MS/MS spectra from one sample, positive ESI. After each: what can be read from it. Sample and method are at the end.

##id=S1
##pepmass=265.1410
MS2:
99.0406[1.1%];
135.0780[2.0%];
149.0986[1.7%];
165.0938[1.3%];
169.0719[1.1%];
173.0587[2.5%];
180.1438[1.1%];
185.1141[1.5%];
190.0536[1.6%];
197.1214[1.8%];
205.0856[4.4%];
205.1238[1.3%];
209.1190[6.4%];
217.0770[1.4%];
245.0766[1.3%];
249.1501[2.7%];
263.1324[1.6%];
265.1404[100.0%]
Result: Tentative composition C13H22NaO4+. This scan alone may not settle the call. RT = 174 s

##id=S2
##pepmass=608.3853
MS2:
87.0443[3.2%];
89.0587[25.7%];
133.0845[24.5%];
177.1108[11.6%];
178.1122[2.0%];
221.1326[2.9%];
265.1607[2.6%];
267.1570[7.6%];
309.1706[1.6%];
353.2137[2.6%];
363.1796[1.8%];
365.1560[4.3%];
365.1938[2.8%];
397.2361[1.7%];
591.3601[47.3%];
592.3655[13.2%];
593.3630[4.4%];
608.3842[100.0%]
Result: [M+NH4]+ of C26H54O14, probably HO-PEG13-OH, OCCOCCOCCOCCOCCOCCOCCOCCOCCOCCOCCOCCOCCO. Likely class: Organooxygen compounds. RT = 167 s.
Ranked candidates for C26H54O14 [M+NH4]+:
- HO-PEG13-OH, OCCOCCOCCOCCOCCOCCOCCOCCOCCOCCOCCOCCOCCO, p=0.84
- not listed, p=0.16
Peak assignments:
- 87.0443: C4H7O2+
- 89.0587: C4H9O2+ (piece *CCOCCO)
- 221.1326: C17H17+
- 591.3601: C26H55O14+
- 608.3842: C26H58NO14+ (precursor)

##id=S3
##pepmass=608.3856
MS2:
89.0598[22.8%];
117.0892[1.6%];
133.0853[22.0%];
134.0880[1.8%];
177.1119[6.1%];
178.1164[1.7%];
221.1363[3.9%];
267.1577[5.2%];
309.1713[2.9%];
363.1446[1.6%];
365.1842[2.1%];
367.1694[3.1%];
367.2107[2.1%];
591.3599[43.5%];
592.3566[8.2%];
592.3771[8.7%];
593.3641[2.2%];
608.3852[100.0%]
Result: [M+NH4]+ of C26H54O14, probably HO-PEG13-OH, OCCOCCOCCOCCOCCOCCOCCOCCOCCOCCOCCOCCOCCO. Likely class: Organooxygen compounds. RT = 168 s.
Ranked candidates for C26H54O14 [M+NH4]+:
- HO-PEG13-OH, OCCOCCOCCOCCOCCOCCOCCOCCOCCOCCOCCOCCOCCO, p=0.82
- not listed, p=0.18
Peak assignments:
- 89.0598: C4H9O2+ (piece *CCOCCO)
- 133.0853: C6H13O3+ (piece *CCOCCOCCO)
- 267.1577: C15H23O4+
- 591.3599: C26H55O14+
- 608.3852: C26H58NO14+ (precursor)

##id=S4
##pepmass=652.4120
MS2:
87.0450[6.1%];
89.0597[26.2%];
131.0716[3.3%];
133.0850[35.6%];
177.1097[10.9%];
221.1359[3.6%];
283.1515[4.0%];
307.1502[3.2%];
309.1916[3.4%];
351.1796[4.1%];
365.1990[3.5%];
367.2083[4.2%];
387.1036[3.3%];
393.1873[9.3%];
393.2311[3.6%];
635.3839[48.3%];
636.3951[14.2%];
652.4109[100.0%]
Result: [M+NH4]+ of C28H58O15, probably HO-PEG14-OH, OCCOCCOCCOCCOCCOCCOCCOCCOCCOCCOCCOCCOCCOCCO. This scan alone may not settle the call. RT = 172 s.
Ranked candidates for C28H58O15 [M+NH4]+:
- HO-PEG14-OH, OCCOCCOCCOCCOCCOCCOCCOCCOCCOCCOCCOCCOCCOCCO, p=0.78
- not listed, p=0.22
Peak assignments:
- 89.0597: C4H9O2+ (piece *CCOCCO)
- 133.0850: C6H13O3+ (piece *CCOCCOCCO)
- 309.1916: C14H29O7+ (piece *CCOCCOCCOCCOCCOCCOCCO)
- 351.1796: C19H27O6+
- 635.3839: C28H59O15+
- 652.4109: C28H62NO15+ (precursor)

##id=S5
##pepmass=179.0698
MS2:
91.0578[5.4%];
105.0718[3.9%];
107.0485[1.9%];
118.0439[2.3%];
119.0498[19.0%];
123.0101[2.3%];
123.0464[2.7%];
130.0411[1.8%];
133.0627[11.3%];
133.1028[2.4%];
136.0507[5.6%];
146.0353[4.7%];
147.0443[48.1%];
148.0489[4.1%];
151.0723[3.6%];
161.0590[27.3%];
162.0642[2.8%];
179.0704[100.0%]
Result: [M+H]+ of C10H10O3; best candidate, uncertain: Coniferyl aldehyde, COc1cc(C=CC=O)ccc1O. This scan alone may not settle the call. RT = 168 s.
Ranked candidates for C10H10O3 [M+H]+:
- Coniferyl aldehyde, COc1cc(C=CC=O)ccc1O, p=0.67
- 3-(3-hydroxy-4-methoxyphenyl)prop-2-enal, COc1ccc(C=CC=O)cc1O, p=0.04
- not listed, p=0.29
Peak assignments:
- 119.0498: C8H7O+
- 136.0507: C8H8O2+•
- 147.0443: C9H7O2+
- 161.0590: C10H9O2+
- 179.0704: C10H11O3+ (precursor)

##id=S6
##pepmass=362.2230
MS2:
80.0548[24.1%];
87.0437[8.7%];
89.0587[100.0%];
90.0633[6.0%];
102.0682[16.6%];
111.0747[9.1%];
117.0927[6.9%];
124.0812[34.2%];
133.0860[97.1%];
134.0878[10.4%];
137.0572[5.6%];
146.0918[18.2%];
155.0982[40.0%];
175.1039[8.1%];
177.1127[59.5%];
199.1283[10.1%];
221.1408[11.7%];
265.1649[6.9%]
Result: Small ions: 146.0918 C5H12N3O2+, 133.0860 C6H13O3+, 87.0437 C4H7O2+. Commonly read as 133.0860 (polyethylene glycol unit), though other structures fit. RT = 181 s

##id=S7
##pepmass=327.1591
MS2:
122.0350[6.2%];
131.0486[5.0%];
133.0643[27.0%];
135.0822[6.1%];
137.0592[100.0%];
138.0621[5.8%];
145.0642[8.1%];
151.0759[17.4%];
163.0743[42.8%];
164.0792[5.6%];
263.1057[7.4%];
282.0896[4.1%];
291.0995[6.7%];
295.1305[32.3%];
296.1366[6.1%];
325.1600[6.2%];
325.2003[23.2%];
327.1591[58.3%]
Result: The ion is C20H23O4+. This scan alone may not settle the call. RT = 169 s.
Ranked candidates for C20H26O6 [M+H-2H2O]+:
- Secoisolariciresinol, COc1cc(CC(CO)C(CO)Cc2ccc(O)c(OC)c2)ccc1O, p=0.30
- not listed, p=0.70
Peak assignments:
- 131.0486: C9H7O+
- 133.0643: C9H9O+
- 137.0592: C8H9O2+
- 145.0642: C10H9O+
- 151.0759: C9H11O2+
- 163.0743: C10H11O2+
- 263.1057: C18H15O2+
- 327.1591: C20H23O4+ (precursor)

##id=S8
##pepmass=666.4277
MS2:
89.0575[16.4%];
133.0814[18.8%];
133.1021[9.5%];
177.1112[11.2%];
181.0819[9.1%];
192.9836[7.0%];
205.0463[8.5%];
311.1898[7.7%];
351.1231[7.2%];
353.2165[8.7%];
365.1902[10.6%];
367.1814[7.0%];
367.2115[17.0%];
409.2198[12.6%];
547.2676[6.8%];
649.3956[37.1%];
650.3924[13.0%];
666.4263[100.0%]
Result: Tentative composition C29H64NO15+. This scan alone may not settle the call. RT = 182 s

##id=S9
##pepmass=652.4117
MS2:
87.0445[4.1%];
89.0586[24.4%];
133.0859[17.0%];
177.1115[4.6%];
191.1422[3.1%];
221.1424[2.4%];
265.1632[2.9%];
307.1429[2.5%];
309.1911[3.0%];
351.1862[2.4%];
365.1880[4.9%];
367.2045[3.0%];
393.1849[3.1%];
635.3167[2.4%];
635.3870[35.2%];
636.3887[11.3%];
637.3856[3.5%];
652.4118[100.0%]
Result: The ion is C28H62NO15+. This scan alone may not settle the call. RT = 172 s

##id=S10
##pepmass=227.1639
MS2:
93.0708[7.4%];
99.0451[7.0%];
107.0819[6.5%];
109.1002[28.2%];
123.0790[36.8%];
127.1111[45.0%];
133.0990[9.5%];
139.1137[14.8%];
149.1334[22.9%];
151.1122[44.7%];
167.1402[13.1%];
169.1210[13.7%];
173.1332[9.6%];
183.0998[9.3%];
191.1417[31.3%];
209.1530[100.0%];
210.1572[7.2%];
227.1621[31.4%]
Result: C13H23O3+; most likely C13H22O3 as [M+H]+. No structure assigned. This scan alone may not settle the call. RT = 164 s.
Peak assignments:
- 109.1002: C8H13+
- 127.1111: C8H15O+
- 151.1122: C10H15O+
- 209.1530: C13H21O2+
- 227.1621: C13H23O3+ (precursor)

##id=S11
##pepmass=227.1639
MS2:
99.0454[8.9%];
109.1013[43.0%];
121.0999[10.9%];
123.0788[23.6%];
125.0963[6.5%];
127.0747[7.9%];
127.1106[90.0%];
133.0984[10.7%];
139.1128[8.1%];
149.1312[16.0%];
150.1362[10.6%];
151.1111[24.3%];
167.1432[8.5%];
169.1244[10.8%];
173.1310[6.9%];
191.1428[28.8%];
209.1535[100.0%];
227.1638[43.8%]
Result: C13H23O3+; most likely C13H22O3 as [M+H]+. No structure assigned. RT = 166 s.
Ranked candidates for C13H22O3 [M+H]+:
- 6,6-dimethyl-2,5,10-undecanetrione, CC(=O)CCCC(C)(C)C(=O)CCC(C)=O, p=0.19
- not listed, p=0.81
Peak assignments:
- 109.1013: C8H13+
- 125.0963: C8H13O+
- 127.0747: C7H11O2+
- 127.1106: C8H15O+
- 151.1111: C10H15O+
- 167.1432: C11H19O+
- 191.1428: C13H19O+
- 209.1535: C13H21O2+
- 227.1638: C13H23O3+ (precursor)

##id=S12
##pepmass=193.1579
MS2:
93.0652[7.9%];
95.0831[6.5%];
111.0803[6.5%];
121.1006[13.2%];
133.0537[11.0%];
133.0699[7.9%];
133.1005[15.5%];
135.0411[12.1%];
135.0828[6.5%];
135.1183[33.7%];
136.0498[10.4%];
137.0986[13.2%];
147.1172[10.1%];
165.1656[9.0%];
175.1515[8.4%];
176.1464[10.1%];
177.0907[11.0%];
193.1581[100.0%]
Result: Tentative composition C13H21O+. RT = 179 s

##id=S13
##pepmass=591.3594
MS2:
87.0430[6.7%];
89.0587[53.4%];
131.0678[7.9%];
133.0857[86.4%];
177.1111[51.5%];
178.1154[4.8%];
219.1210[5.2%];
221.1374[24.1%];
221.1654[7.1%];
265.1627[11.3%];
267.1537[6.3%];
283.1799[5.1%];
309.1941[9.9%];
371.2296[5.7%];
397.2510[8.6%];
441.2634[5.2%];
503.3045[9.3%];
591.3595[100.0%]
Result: [M+H]+ of C26H54O14, probably HO-PEG13-OH, OCCOCCOCCOCCOCCOCCOCCOCCOCCOCCOCCOCCOCCO. Likely class: Organooxygen compounds. This scan alone may not settle the call. RT = 168 s.
Ranked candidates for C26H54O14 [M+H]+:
- HO-PEG13-OH, OCCOCCOCCOCCOCCOCCOCCOCCOCCOCCOCCOCCOCCO, p=0.79
- not listed, p=0.21
Peak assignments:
- 87.0430: C4H7O2+
- 89.0587: C4H9O2+ (piece *CCOCCO)
- 133.0857: C6H13O3+ (piece *CCOCCOCCO)
- 221.1374: C10H21O5+ (piece *CCOCCOCCOCCOCCO)
- 503.3045: C22H47O12+ (piece *OCCOCCOCCOCCOCCOCCOCCOCCOCCOCCOCCO)
- 591.3595: C26H55O14+ (precursor)

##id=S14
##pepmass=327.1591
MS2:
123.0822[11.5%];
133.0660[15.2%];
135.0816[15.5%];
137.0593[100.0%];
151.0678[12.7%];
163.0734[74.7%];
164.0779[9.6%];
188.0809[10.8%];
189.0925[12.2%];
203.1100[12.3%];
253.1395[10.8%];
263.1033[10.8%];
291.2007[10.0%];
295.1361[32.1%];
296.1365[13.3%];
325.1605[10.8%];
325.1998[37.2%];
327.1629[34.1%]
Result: The ion is C20H23O4+. This scan alone may not settle the call. Much of the strong signal is not assigned to this ion. RT = 171 s

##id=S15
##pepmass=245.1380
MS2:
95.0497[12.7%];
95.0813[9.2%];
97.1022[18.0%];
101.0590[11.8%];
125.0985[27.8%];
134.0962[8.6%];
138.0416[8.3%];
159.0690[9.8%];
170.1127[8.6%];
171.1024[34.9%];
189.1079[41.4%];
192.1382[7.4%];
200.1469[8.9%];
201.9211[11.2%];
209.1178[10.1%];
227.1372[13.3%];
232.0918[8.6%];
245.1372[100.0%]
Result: The ion is C12H21O5+. This scan alone may not settle the call. RT = 170 s

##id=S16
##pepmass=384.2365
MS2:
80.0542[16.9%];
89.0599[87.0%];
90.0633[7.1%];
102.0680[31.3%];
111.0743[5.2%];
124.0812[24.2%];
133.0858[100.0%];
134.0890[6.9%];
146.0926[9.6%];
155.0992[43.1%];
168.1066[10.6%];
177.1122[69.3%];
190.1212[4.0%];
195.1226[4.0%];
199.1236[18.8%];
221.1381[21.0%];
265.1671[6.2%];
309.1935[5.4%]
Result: Tentative composition C20H34NO6+. This scan alone may not settle the call. RT = 184 s.
Peak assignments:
- 89.0599: C4H9O2+
- 133.0858: C6H13O3+
- 221.1381: C10H21O5+

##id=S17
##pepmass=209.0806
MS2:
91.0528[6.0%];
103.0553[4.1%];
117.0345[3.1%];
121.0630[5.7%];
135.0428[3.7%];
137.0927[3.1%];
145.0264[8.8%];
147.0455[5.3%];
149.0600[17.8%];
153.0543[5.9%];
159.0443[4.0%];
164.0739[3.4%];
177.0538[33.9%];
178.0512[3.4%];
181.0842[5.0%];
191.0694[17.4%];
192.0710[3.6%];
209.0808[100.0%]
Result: C11H13O4+; most likely C11H12O4 as [M+H]+. No structure assigned. This scan alone may not settle the call. RT = 172 s.
Ranked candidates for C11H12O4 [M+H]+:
- Sinapaldehyde, COc1cc(C=CC=O)cc(OC)c1O, p=0.31
- Methyl ferulate, COC(=O)C=Cc1ccc(O)c(OC)c1, p=0.03
- not listed, p=0.66
Peak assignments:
- 149.0600: C9H9O2+
- 153.0543: C8H9O3+
- 159.0443: C10H7O2+
- 177.0538: C10H9O3+
- 191.0694: C11H11O3+
- 209.0808: C11H13O4+ (precursor)

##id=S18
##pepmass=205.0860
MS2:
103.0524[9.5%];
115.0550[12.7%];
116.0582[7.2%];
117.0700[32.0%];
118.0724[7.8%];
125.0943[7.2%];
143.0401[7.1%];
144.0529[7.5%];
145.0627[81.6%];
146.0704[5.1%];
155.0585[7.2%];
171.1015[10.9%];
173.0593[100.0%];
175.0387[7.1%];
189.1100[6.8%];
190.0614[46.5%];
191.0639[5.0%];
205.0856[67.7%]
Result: C12H13O3+; most likely C12H12O3 as [M+H]+. No structure assigned. Likely class: Naphthalenes. This scan alone may not settle the call. RT = 176 s.
Peak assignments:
- 117.0700: C9H9+
- 173.0593: C11H9O2+
- 175.0387: C10H7O3+
- 190.0614: C11H10O3+•
- 205.0856: C12H13O3+ (precursor)

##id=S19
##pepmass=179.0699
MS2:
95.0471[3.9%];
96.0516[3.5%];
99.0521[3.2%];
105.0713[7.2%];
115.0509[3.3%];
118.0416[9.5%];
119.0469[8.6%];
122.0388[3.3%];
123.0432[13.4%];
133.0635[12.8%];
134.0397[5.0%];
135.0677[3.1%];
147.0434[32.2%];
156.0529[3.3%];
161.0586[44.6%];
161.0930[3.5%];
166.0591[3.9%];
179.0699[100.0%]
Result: Likely Coniferyl aldehyde, COc1cc(C=CC=O)ccc1O or a close isomer (C10H10O3, [M+H]+). Likely class: Phenols. This scan alone may not settle the call. RT = 170 s.
Ranked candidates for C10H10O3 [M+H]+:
- Coniferyl aldehyde, COc1cc(C=CC=O)ccc1O, p=0.45
- 3-(3-hydroxy-4-methoxyphenyl)prop-2-enal, COc1ccc(C=CC=O)cc1O, p=0.07
- 3-(2-hydroxy-3-methoxyphenyl)prop-2-enal, COc1cccc(C=CC=O)c1O, p=0.04
- not listed, p=0.44
Peak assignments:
- 118.0416: C8H6O+•
- 123.0432: C7H7O2+
- 147.0434: C9H7O2+
- 161.0586: C10H9O2+
- 179.0699: C10H11O3+ (precursor)

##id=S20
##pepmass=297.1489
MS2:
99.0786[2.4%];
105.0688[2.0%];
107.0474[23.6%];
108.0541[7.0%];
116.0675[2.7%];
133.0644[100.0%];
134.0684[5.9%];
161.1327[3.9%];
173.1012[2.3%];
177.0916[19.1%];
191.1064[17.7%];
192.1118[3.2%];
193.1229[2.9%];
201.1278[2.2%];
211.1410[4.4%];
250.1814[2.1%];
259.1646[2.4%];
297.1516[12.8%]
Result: C19H21O3+; most likely C19H20O3 as [M+H]+. No structure assigned. This scan alone may not settle the call. RT = 184 s.
Peak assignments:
- 133.0644: C9H9O+
- 177.0916: C11H13O2+
- 191.1064: C12H15O2+

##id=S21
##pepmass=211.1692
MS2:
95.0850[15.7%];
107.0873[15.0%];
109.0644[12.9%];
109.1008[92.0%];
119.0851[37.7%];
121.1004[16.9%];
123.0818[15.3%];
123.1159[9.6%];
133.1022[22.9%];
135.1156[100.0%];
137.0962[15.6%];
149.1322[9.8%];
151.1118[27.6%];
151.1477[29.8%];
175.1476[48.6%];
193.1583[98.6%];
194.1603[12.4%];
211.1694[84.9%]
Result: The ion is C13H23O2+. Possibly formed in the source. RT = 178 s.
Peak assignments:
- 95.0850: C7H11+
- 109.0644: C7H9O+
- 109.1008: C8H13+
- 121.1004: C9H13+
- 123.1159: C9H15+
- 137.0962: C9H13O+
- 149.1322: C11H17+
- 151.1118: C10H15O+
- 151.1477: C11H19+
- 175.1476: C13H19+
- 193.1583: C13H21O+
- 211.1694: C13H23O2+ (precursor)

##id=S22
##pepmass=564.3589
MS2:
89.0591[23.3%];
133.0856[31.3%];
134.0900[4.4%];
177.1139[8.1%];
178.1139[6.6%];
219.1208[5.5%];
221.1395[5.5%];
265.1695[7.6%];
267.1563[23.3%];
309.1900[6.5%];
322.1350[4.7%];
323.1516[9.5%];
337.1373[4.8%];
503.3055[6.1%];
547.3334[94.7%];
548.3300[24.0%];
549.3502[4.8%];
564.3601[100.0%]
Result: [M+NH4]+ of C24H50O13, probably dodecaethylene glycol, OCCOCCOCCOCCOCCOCCOCCOCCOCCOCCOCCOCCO. Likely class: Organooxygen compounds. RT = 164 s.
Ranked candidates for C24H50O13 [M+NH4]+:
- dodecaethylene glycol, OCCOCCOCCOCCOCCOCCOCCOCCOCCOCCOCCOCCO, p=0.82
- not listed, p=0.18
Peak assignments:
- 89.0591: C4H9O2+ (piece *CCOCCO)
- 133.0856: C6H13O3+ (piece *CCOCCOCCO)
- 309.1900: C14H29O7+ (piece *CCOCCOCCOCCOCCOCCOCCO)
- 503.3055: C22H47O12+ (piece *OCCOCCOCCOCCOCCOCCOCCOCCOCCOCCOCCO)
- 547.3334: C24H51O13+
- 564.3601: C24H54NO13+ (precursor)

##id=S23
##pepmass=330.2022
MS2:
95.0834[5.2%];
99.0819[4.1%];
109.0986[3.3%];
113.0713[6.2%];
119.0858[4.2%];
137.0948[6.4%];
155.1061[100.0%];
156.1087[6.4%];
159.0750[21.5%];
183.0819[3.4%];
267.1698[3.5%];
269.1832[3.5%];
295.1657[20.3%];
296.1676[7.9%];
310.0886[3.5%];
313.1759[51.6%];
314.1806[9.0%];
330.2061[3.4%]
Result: C15H28N3O5+; most likely C15H27N3O5 as [M+H]+. No structure assigned. Likely class: Carboxylic acids and derivatives. RT = 179 s.
Ranked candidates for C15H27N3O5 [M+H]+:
- 5-(carbamoylamino)-2-(8-oxononanoylamino)pentanoic acid, CC(=O)CCCCCCC(=O)NC(CCCNC(N)=O)C(=O)O, p=0.41
- CCCCCC(=O)CCC(=O)NC(CCCNC(N)=O)C(=O)O (in silico), p=0.06
- not listed, p=0.53
Peak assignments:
- 113.0713: C5H9N2O+
- 119.0858: C9H11+
- 155.1061: C9H15O2+
- 295.1657: C15H23N2O4+
- 313.1759: C15H25N2O5+

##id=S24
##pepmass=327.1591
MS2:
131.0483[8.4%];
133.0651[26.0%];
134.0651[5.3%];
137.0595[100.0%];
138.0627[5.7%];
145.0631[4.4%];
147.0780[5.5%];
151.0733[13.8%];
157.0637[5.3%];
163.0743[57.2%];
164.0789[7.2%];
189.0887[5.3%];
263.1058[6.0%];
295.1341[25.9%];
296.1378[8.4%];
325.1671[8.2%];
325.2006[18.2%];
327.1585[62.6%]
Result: The ion is C20H23O4+. This scan alone may not settle the call. RT = 170 s.
Ranked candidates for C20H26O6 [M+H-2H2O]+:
- Secoisolariciresinol, COc1cc(CC(CO)C(CO)Cc2ccc(O)c(OC)c2)ccc1O, p=0.23
- not listed, p=0.77
Peak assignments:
- 131.0483: C9H7O+
- 133.0651: C9H9O+
- 137.0595: C8H9O2+
- 157.0637: C11H9O+
- 163.0743: C10H11O2+
- 263.1058: C18H15O2+
- 327.1585: C20H23O4+ (precursor)

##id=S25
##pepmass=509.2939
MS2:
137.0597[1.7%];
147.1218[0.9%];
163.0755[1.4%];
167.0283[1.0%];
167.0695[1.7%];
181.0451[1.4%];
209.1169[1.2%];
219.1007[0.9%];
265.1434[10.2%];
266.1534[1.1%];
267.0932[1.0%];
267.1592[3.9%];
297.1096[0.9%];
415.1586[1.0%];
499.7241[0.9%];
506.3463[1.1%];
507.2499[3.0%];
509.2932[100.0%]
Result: C22H46NaO11+; most likely C22H46O11 as [M+Na]+. No structure assigned. Another ion of the same compound would help confirm this. RT = 174 s.
Peak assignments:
- 137.0597: C8H9O2+
- 163.0755: C10H11O2+
- 167.0695: C9H11O3+
- 209.1169: C12H17O3+
- 219.1007: C13H15O3+
- 265.1434: C15H21O4+
- 267.1592: C15H23O4+
- 509.2932: C22H46NaO11+ (precursor)
